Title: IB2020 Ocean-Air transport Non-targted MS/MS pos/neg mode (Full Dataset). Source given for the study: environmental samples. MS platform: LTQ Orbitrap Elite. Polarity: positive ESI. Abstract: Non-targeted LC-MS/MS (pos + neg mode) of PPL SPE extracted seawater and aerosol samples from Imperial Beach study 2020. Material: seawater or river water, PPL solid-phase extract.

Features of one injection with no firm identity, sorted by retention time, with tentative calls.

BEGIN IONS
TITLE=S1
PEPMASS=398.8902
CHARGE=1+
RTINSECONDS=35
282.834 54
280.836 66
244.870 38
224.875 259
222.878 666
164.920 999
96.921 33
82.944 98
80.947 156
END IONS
Likely inorganic or metal-containing ion. Confidence 0.80.

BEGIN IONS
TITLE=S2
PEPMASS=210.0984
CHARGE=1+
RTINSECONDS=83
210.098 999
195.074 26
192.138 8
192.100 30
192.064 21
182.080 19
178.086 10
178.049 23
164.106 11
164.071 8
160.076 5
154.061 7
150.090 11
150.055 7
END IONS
Best ion formula, uncertain: C8H12N5O2+.

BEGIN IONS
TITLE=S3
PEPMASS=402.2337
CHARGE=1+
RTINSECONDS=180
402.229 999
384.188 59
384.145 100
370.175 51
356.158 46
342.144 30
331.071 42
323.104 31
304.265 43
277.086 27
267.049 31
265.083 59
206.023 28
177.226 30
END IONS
The ion is C17H32N5O6+. A better scan would help confirm this.

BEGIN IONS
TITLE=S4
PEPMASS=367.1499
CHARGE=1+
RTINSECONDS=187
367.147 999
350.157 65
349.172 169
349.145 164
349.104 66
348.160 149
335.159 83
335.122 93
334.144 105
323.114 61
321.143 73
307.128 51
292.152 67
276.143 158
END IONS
Best ion formula, uncertain: C17H23N2O7+. A better scan would help confirm this.

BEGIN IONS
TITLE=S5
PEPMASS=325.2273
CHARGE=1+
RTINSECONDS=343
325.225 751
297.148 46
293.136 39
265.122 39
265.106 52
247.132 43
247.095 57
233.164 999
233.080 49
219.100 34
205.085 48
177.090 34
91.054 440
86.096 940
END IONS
[M]+ of C21H29N2O, probably Denatonium, CC[N+](CC)(CC(=O)Nc1c(C)cccc1C)Cc1ccccc1. A better scan would help confirm this. Confidence 0.84.
Assigned peaks: 86.096: C5H12N+; 91.054: C7H7+ benzyl/tropylium; 233.164: C14H21N2O+ (loss of C7H8); 325.225: C21H29N2O+ (precursor)
Possible structures for C21H29N2O [M]+ (probability): Denatonium, CC[N+](CC)(CC(=O)Nc1c(C)cccc1C)Cc1ccccc1: 84%; something else: 16%

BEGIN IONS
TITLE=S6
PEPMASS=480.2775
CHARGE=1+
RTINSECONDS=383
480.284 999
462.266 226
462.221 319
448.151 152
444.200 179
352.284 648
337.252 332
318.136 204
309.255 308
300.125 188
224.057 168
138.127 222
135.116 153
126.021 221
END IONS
Best ion formula, uncertain: C26H42NO5S+. Confidence 0.84.
Assigned peaks: 126.021: C2H8NO3S+; 135.116: C10H15+; 138.127: C9H16N+; 300.125: C14H22NO4S+; 318.136: C14H24NO5S+; 352.284: C21H38NO3+; 462.266: C26H40NO4S+ (loss of H2O)

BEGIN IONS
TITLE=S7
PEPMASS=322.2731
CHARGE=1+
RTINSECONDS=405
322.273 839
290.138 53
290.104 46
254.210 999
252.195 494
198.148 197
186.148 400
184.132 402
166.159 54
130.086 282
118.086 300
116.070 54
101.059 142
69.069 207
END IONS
C20H36NO2+; most likely C20H35NO2 as [M+H]+. No structure assigned. Confidence 0.88.
Assigned peaks: 69.069: C5H9+; 101.059: C5H9O2+; 116.070: C5H10NO2+; 118.086: C5H12NO2+; 130.086: C6H12NO2+; 166.159: C11H20N+; 184.132: C10H18NO2+; 186.148: C10H20NO2+; 198.148: C11H20NO2+; 252.195: C15H26NO2+ (loss of C5H10); 254.210: C15H28NO2+ (loss of C5H8); 322.273: C20H36NO2+ (precursor)

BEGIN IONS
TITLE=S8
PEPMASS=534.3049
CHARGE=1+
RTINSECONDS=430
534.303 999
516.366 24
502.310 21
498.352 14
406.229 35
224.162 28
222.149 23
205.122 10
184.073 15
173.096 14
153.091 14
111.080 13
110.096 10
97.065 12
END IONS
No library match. No formula scored well. Fragments with one fitting formula: 153.091 C9H13O2+, 111.080 C7H11O+, 110.096 C7H12N+.

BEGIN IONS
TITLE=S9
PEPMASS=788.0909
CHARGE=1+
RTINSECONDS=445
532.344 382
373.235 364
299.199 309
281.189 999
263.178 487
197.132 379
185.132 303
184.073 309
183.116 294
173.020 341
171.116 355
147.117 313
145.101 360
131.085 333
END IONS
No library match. No formula scored well. Fragments with one fitting formula: 171.116 C13H15+, 145.101 C11H13+, 131.085 C10H11+.

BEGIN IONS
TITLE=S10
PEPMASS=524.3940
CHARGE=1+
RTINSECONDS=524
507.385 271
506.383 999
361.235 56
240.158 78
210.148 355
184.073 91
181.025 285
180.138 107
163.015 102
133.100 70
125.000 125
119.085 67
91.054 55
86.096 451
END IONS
Best ion formula, uncertain: C30H54NO6+. A better scan would help confirm this. Confidence 0.87.
Assigned peaks: 86.096: C5H12N+; 91.054: C7H7+; 119.085: C9H11+; 133.100: C10H13+; 180.138: C11H18NO+; 210.148: C12H20NO2+; 240.158: C13H22NO3+; 506.383: C30H52NO5+ (loss of H2O)

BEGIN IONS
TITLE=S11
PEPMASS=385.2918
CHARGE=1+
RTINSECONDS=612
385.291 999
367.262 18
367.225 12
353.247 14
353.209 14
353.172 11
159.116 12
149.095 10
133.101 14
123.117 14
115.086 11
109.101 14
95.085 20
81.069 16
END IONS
[M+Na]+ of C20H42O5; a weak lead is 3,6,9,12-Tetraoxatetracosan-1-ol, CCCCCCCCCCCCOCCOCCOCCOCCO or something close to it. Class: Organooxygen compounds. Another ion of the same compound would help confirm this. Confidence 0.58.
Assigned peaks: 81.069: C6H9+; 95.085: C7H11+; 109.101: C8H13+; 123.117: C9H15+; 133.101: C10H13+; 149.095: C10H13O+; 159.116: C12H15+; 385.291: C20H42NaO5+ (precursor)

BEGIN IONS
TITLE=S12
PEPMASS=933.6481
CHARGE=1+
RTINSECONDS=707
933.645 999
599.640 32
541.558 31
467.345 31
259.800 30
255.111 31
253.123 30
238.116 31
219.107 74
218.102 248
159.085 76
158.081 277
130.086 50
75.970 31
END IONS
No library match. No formula scored well. Fragments with one fitting formula: 158.081 C7H12NO3+, 130.086 C6H12NO2+.

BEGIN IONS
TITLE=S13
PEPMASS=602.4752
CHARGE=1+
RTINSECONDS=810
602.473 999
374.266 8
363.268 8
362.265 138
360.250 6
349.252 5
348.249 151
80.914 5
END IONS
[M+Na]+ of C35H65NO5; a weak lead is COC(=O)CNC(=O)CC(CCCCCCCCCCCC(C)C)OC(=O)CCC=CCCCCCCCC(C)C or something close to it. Class: Carboxylic acids and derivatives. Confidence 0.51.
Assigned peaks: 348.249: C19H35NNaO3+; 362.265: C20H37NNaO3+; 602.473: C35H65NNaO5+ (precursor)
Possible structures for C35H65NO5 [M+Na]+ (probability): 2-[9-[(Z)-hexadec-9-enoyl]oxyheptadecanoylamino]acetic acid, CCCCCCC=CCCCCCCCC(=O)OC(CCCCCCCC)CCCCCCCC(=O)NCC(=O)O: 18%; COC(=O)CNC(=O)CC(CCCCCCCCCCCC(C)C)OC(=O)CCC=CCCCCCCCC(C)C: 7%; CC(C)CCCCCCCCC=CCCC(=O)OC(CCCCCCCCCCCC(C)C)CC(=O)NCC(=O)O (in silico): 4%; something else: 71%
